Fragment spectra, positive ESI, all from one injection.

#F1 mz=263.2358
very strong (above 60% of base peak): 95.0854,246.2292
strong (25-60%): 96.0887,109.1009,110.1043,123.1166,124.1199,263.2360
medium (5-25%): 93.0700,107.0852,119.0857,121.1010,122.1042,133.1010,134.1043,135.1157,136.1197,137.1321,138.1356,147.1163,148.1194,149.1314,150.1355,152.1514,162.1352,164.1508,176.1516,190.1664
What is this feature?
The ion is C18H31O+. Much of the strong signal is not assigned to this ion. RT = 21.5 min

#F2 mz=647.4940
very strong (above 60% of base peak): 194.1145 [C9H17NNaO2+],220.1301 [C11H19NNaO2+],647.4935 [C36H68N2NaO6+ precursor]
strong (25-60%): 250.1406 [C12H21NNaO3+]
medium (5-25%): 94.0263 [C3H5NNaO+],151.0963 [C6H15O4+],184.0725,233.1376 [C11H21O5+],248.1617 [C13H23NNaO2+],318.2391 [C18H33NNaO2+],320.2554 [C18H35NNaO2+],334.2347 [C18H33NNaO3+],350.2289 [C18H33NNaO4+]
weak (below 5%): 108.0419,136.0364,150.0879,164.1052,190.1207,206.1149 [C10H17NNaO2+],236.1249,262.1772 [C14H25NNaO2+],280.1528,352.2435,464.3541,476.3693,543.4141,547.4063,629.4771
Identity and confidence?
Likely formula C36H68N2O6 ([M+Na]+, ion C36H68N2NaO6+). RT = 17.1 min

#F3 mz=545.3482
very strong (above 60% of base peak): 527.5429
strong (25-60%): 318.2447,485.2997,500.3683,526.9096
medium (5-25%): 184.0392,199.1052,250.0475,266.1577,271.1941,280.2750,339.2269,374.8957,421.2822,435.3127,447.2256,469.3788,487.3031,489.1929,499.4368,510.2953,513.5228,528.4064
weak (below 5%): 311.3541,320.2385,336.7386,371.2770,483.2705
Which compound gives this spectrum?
Tentative composition C31H50N2O4P+. Another ion of the same compound would help confirm this. RT = 16.4 min

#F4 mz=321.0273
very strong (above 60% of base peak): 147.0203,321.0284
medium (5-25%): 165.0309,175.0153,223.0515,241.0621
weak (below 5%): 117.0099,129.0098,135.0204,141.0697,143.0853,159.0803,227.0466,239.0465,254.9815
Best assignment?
Likely metal adduct ion. RT = 20.2 min

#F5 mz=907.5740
very strong (above 60% of base peak): 454.3542
strong (25-60%): 889.5221
medium (5-25%): 313.2190,430.3902,436.2966 [C25H43NO3P+],453.7493,562.5338,605.5487 [C39H73O4+],609.6670 [C40H85N2O+],656.3600,714.1260,848.3417,849.5138,861.6493,864.6228,871.5713,875.5859,907.5659 [C42H89N2O14P2+ precursor]
weak (below 5%): 596.5181,715.6339,766.5483,769.5525,790.3896,804.4955 [C41H76NO10P2+],810.7997,820.7104,822.5966,830.9362
Which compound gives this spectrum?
Likely the lipid PE O-16:0 (C21H44NO7P, [2M+H]+). Another ion of the same compound would help confirm this. RT = 18.8 min

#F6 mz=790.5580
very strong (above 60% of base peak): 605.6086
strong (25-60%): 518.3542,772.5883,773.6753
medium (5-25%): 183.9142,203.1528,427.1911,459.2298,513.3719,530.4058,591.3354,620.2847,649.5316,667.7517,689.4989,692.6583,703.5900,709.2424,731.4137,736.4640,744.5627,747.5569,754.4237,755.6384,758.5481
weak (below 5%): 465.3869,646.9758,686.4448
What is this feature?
Tentative composition C42H81NO10P+. A better scan would help confirm this. RT = 16.7 min

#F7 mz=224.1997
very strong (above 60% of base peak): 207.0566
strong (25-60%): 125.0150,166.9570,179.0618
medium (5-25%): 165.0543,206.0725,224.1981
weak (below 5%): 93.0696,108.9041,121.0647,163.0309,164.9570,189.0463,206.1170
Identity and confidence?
Tentative composition C14H26NO+. A better scan would help confirm this. Much of the strong signal is not assigned to this ion. RT = 19.5 min

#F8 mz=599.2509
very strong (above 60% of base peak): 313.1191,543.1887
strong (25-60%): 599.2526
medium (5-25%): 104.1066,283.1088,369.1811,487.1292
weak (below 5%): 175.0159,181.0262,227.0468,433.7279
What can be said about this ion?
Precursor loses C4H8 to 543.1887. Low-mass fragments fit 104.1066 C5H14NO+. Formula: undetermined. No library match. RT = 16.9 min

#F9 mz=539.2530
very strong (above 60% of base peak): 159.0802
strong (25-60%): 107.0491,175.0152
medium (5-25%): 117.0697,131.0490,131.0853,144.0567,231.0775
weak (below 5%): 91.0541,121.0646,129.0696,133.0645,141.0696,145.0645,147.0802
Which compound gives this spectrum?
Low-mass fragments fit 131.0853 C10H11+, 117.0697 C9H9+, 107.0491 C7H7O+. Formula: undetermined. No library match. RT = 23.8 min

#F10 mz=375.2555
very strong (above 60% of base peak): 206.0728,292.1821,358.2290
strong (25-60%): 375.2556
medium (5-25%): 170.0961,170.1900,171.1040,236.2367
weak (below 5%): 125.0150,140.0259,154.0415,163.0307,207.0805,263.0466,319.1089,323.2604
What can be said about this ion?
Precursor loses NH3 to 358.2290. Low-mass fragments fit 170.1900 C11H24N+, 170.0961 C12H12N+. Formula: undetermined. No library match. RT = 24.3 min

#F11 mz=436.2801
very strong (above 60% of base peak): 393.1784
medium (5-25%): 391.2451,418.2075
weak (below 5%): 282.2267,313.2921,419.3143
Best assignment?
The ion is C21H43NO6P+. A better scan would help confirm this. Much of the strong signal is not assigned to this ion. RT = 18.7 min

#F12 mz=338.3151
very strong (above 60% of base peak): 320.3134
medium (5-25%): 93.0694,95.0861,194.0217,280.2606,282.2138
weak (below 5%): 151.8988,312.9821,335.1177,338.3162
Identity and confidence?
Low-mass fragments fit 95.0861 C7H11+, 93.0694 C7H9+. Formula: undetermined. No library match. RT = 20.4 min

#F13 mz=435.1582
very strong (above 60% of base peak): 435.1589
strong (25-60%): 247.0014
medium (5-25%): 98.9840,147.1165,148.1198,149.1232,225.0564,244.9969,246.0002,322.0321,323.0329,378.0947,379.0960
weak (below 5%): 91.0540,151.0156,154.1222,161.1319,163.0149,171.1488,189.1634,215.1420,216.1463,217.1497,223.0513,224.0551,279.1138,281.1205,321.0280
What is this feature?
Precursor loses C4H8 to 379.0960. Low-mass fragments fit 161.1319 C12H17+, 147.1165 C11H15+, 91.0540 C7H7+. Formula: undetermined. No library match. RT = 20.0 min

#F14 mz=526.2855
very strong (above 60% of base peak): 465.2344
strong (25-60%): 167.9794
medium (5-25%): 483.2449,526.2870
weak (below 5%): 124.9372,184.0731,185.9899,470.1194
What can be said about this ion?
Ranked ion formulas (unconfirmed): C24H50NO5P2S+ 0.08. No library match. RT = 23.7 min

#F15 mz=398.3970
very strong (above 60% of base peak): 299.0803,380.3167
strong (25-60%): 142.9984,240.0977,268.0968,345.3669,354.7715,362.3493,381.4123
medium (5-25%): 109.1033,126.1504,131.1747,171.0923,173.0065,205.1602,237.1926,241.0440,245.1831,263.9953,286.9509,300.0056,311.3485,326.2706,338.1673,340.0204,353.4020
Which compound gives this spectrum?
Tentative composition C25H52NO2+. Much of the strong signal is not assigned to this ion. RT = 23.3 min

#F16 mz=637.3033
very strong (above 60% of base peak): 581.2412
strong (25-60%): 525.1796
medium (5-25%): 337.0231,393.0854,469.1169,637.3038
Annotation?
Precursor loses C4H8 to 581.2412. Ranked ion formulas (unconfirmed): C29H49O15+ 0.86. If right, neutral C29H48O15, [M+H]+. If C29H49O15+: fragment formulas: 581.2412 C25H41O15+, 525.1796 C21H33O15+, 469.1169 C17H25O15+, 393.0854 C11H21O15+, 337.0231 C7H13O15+. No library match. RT = 21.9 min

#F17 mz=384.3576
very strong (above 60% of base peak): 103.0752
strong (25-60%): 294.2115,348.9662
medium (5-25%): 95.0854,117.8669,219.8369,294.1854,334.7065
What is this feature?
Low-mass fragments fit 103.0752 C5H11O2+, 95.0854 C7H11+. Formula: undetermined. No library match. RT = 19.8 min

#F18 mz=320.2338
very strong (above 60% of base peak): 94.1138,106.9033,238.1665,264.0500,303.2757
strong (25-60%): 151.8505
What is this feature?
The ion is C18H35KNO+. Another ion of the same compound would help confirm this. RT = 24.0 min

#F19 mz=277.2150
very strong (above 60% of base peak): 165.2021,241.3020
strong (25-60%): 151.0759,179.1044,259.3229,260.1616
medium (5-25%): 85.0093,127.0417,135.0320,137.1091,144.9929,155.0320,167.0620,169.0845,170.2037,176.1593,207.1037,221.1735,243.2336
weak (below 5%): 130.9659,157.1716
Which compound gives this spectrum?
The ion is C18H29O2+. A better scan would help confirm this. Much of the strong signal is not assigned to this ion. RT = 17.9 min

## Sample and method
Sample origin: Mus musculus
Mass spectrometer: LTQ Orbitrap Velos
Time: 6 days
Strain: C57BL/6J
Material: brain cortex
Extract: MPLEx chloroform/methanol, lipid phase
Method: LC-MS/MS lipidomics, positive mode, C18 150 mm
Treatment: wild-type West Nile virus
Dataset: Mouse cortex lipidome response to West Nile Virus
